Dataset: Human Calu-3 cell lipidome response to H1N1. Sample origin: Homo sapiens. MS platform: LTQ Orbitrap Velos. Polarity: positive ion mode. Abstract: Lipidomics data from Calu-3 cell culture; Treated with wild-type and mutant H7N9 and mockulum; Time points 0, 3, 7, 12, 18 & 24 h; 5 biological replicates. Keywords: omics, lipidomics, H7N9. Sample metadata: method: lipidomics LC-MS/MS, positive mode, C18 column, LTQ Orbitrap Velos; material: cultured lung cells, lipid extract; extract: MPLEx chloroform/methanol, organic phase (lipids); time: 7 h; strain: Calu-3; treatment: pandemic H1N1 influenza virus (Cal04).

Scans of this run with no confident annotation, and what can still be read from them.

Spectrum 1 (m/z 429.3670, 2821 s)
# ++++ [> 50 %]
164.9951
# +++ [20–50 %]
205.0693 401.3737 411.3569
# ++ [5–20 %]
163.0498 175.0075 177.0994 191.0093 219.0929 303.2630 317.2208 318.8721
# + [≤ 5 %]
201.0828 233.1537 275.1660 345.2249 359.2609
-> Losses from the precursor: H2O to 411.3569, CO to 401.3737. Formula: undetermined. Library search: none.

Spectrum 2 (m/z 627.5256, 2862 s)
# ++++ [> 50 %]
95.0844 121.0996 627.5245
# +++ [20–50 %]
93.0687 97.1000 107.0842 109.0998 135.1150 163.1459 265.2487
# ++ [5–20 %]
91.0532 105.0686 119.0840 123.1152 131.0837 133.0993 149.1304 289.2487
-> Best ion formula, uncertain: C41H69O4+. What was isolated is the M+2 isotope of that ion.

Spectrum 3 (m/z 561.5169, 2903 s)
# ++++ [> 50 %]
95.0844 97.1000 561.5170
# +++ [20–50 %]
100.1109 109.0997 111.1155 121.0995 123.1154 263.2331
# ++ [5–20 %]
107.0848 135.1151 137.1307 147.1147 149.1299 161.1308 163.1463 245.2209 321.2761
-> Fragments with one fitting formula: 107.0848 C8H11+. Formula: undetermined. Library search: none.

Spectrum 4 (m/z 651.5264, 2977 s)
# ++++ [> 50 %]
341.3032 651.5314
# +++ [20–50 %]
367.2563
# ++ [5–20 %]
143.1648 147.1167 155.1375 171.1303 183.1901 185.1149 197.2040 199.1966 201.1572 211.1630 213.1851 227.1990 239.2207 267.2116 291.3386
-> Fragments with one fitting formula: 147.1167 C11H15+. Formula: undetermined. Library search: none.

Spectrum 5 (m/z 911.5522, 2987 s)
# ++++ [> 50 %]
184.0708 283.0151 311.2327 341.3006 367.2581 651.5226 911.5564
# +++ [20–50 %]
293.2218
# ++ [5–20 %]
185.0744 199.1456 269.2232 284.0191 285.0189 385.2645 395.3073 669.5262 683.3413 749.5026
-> Losses from the precursor: C6H10O5 to 749.5026. Formula: undetermined. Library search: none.

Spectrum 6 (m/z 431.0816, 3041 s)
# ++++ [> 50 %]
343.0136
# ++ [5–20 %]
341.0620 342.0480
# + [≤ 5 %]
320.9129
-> Reads as inorganic or metal-containing ion. A better scan would help confirm this.

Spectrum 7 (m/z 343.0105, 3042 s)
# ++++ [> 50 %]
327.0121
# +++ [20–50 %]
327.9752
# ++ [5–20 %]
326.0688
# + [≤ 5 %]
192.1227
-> Reads as inorganic or metal-containing ion. A better scan would help confirm this.

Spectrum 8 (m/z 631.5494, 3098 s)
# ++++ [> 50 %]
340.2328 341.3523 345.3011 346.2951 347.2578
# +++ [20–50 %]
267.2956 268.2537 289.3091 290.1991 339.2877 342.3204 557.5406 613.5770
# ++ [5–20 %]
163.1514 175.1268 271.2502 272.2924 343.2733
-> Formula: undetermined. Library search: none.

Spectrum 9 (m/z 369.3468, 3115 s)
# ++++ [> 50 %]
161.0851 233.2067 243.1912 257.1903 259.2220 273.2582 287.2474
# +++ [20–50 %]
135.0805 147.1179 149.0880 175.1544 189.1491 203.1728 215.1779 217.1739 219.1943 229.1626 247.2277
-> Fragments with one fitting formula: 135.0805 C9H11O+. Formula: undetermined. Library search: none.

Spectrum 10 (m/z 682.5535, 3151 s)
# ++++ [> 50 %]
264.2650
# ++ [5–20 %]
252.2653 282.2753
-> Reads as inorganic or metal-containing ion. A better scan would help confirm this.

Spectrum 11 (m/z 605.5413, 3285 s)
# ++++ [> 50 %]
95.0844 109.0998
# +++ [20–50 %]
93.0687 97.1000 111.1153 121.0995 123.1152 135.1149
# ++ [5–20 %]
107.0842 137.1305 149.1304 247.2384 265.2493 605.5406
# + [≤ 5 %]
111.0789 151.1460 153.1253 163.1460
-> Best ion formula, uncertain: C39H71O4+. What was isolated is the M+2 isotope of that ion.

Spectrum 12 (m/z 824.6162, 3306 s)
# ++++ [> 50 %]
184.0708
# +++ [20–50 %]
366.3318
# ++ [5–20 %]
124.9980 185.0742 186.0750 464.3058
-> Best ion formula, uncertain: C47H87NO8P+. A better scan would help confirm this.

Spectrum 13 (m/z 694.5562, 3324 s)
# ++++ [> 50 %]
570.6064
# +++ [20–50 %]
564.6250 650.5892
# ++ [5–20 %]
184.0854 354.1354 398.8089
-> Reads as inorganic or metal-containing ion.

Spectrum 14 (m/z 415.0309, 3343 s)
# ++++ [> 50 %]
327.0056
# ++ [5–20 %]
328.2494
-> Reads as inorganic or metal-containing ion. A better scan would help confirm this.

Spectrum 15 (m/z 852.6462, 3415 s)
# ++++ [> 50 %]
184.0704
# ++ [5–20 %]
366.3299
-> Best ion formula, uncertain: C49H91NO8P+.

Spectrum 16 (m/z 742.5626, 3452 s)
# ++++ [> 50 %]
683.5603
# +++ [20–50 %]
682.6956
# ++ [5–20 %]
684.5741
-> Best ion formula, uncertain: C43H77NNaO7+. This ion alone may not settle the call.
Peak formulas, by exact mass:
- 683.5603: C42H76NaO5+ (CHNO2 lost)

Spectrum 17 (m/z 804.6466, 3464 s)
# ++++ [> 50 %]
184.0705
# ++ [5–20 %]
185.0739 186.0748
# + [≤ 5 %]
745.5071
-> The ion is C45H91NO8P+.

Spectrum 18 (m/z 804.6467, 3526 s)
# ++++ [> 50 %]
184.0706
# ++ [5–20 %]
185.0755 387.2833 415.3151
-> Best ion formula, uncertain: C45H91NO8P+.

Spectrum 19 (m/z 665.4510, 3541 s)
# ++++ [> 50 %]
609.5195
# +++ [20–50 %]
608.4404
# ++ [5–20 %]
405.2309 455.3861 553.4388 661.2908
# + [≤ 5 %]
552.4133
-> Best ion formula, uncertain: C42H64O4P+. What was isolated is the M+2 isotope of that ion.

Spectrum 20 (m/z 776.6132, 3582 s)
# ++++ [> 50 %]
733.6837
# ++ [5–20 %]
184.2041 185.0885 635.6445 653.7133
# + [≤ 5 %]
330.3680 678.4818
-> Best ion formula, uncertain: C43H87NO8P+. A better scan would help confirm this. Some main peaks are unassigned, so the spectrum may be mixed.

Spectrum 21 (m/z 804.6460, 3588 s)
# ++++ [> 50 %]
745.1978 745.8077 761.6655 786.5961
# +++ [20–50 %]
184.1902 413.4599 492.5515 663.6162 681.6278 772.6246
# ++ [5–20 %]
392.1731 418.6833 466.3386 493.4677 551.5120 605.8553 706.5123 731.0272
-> Best ion formula, uncertain: C45H91NO8P+. A better scan would help confirm this. Some main peaks are unassigned, so the spectrum may be mixed.

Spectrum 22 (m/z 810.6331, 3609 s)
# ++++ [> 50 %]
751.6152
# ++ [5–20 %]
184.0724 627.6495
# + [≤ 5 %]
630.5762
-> Best ion formula, uncertain: C47H89NO7P+. A better scan would help confirm this. Some main peaks are unassigned, so the spectrum may be mixed.

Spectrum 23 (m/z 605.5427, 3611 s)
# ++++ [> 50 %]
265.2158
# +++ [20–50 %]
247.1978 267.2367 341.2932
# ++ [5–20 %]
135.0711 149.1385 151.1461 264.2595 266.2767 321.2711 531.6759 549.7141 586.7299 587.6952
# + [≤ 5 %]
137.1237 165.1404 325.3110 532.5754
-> Best ion formula, uncertain: C39H71O4+. What was isolated is the M+2 isotope of that ion.

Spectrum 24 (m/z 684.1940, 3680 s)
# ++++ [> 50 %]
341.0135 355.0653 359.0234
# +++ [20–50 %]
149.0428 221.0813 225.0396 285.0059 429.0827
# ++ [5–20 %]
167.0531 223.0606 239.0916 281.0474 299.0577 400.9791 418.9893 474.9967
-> Reads as siloxane background ion.

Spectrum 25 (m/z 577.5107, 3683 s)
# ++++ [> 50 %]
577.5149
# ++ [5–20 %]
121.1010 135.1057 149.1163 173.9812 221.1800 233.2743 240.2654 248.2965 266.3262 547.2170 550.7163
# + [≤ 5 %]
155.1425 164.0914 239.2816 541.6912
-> Fragments with one fitting formula: 149.1163 C7H17O3+, 121.1010 C9H13+. Formula: undetermined. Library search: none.
